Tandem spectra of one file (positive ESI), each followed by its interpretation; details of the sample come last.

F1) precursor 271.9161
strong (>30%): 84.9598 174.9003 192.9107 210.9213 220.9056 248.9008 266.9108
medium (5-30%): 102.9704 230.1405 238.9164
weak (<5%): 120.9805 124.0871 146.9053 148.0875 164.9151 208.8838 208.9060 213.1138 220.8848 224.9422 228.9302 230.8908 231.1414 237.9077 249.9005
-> Reads as inorganic or metal-containing ion. (p = 0.80). Observed at 12.0 min.

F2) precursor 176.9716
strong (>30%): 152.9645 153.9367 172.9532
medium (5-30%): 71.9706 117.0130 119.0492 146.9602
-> Reads as inorganic or metal-containing ion. (p = 0.80). Observed at 12.0 min.

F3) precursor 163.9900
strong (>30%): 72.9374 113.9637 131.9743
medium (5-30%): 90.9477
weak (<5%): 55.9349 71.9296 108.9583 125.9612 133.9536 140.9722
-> Reads as inorganic or metal-containing ion. (p = 0.80). Observed at 12.0 min.

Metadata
Source: Homo sapiens
Acquired on: Q Exactive
Material: stool
Extract: ethanol-water (9:1)
Time: visit 2
Treatment: sleep restriction/sleep loss
Method: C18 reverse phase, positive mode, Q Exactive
Project: ONR Primary - Stool
Keywords: metabolomics, GNPS, Humans, Sleep
Accession: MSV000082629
